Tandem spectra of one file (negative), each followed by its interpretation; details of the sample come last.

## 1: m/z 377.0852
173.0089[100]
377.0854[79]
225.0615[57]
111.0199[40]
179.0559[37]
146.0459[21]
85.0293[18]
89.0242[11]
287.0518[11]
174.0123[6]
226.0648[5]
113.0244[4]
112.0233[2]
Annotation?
Unknown.

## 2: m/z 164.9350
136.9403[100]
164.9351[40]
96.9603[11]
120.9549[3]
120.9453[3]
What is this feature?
Reads as inorganic or metal-containing ion.

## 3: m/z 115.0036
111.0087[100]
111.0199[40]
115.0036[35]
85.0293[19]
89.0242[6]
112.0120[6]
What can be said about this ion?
Composition C4H3O4-; not identified further. Another ion of the same compound would help confirm this. Much of the strong signal is not assigned to this ion.

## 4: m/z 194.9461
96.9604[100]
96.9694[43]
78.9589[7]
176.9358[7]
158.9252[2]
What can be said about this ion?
Reads as inorganic or metal-containing ion.

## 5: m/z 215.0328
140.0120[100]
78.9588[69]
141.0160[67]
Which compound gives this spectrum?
Tentative composition C5H12O7P-.

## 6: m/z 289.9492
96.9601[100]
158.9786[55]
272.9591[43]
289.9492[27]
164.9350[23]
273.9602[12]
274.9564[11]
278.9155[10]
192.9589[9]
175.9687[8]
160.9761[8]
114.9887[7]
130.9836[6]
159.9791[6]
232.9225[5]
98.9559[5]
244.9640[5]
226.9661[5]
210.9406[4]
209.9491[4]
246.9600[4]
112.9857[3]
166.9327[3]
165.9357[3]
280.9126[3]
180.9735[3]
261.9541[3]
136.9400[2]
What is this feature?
Reads as inorganic or metal-containing ion.

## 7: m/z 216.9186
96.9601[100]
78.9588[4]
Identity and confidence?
Reads as inorganic or metal-containing ion. This scan alone may not settle the call.

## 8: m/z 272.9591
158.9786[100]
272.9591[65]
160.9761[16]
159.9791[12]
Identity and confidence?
Reads as inorganic or metal-containing ion.

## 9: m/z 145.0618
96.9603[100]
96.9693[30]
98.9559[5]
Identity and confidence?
Tentative composition C5H9N2O3-. Much of the strong signal is not assigned to this ion.

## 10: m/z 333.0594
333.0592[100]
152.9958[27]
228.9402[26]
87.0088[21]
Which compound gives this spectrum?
C9H18O11P-; most likely C9H19O11P as [M-H]-. No structure assigned. This scan alone may not settle the call.
Structure candidates for C9H19O11P [M-H]-, most likely first: 0.44 Glycerylphosphoinositol, O=P(O)(OCC(O)CO)OC1C(O)C(O)C(O)C(O)C1O | 0.06 O=P(O)(OCC(O)CO)OC1OC(CO)C(O)C(O)C1O | 0.03 O=P(O)(OC(CO)CO)OC1C(O)C(O)C(O)C(O)C1O (in silico) | 0.47 not listed
Assigned peaks: m/z 87.0088 C3H3O3- | m/z 152.9958 C3H6O5P- | m/z 333.0592 C9H18O11P- (precursor)

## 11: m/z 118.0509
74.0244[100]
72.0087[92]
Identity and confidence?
Best structure, with high confidence: threonine, CC(O)C(N)C(=O)O (C4H9NO3, [M-H]-).
Structure candidates for C4H9NO3 [M-H]-, most likely first: 0.93 threonine, CC(O)C(N)C(=O)O | 0.07 not listed
Assigned peaks: m/z 72.0087 C2H2NO2- | m/z 74.0244 C2H4NO2- glycinate

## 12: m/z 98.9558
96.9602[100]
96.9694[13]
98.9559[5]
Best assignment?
Reads as inorganic or metal-containing ion. This scan alone may not settle the call.

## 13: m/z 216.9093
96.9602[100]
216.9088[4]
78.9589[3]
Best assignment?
Reads as inorganic or metal-containing ion. This scan alone may not settle the call.

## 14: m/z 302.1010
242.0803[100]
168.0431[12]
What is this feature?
Likely Glycero-3-phosphocholine, C[N+](C)(C)CCOP(=O)([O-])OCC(O)CO (C8H20NO6P, [M+HCOO]-).
Structure candidates for C8H20NO6P [M+HCOO]-, most likely first: 0.74 Glycero-3-phosphocholine, C[N+](C)(C)CCOP(=O)([O-])OCC(O)CO | 0.26 not listed
Assigned peaks: m/z 168.0431 C4H11NO4P- | m/z 242.0803 C7H17NO6P- from *[N+](C)(C)CCOP(=O)([O-])OCC(O)CO

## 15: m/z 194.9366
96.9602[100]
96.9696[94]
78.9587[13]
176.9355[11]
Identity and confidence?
Reads as inorganic or metal-containing ion.

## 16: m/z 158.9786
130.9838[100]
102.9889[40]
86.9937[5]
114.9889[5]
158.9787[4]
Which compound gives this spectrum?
Reads as magnesium adduct ion (MgC3H3O6-).

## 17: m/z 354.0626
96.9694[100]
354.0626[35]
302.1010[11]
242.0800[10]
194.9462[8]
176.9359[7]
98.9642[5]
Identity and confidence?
Reads as inorganic or metal-containing ion.

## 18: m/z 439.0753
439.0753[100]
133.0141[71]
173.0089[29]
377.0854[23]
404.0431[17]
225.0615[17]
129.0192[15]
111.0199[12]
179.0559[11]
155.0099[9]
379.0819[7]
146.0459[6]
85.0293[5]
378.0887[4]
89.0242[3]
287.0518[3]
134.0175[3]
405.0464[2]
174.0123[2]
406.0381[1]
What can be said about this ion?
Unknown.

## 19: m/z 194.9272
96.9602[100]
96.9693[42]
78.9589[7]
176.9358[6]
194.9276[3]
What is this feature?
Reads as inorganic or metal-containing ion.
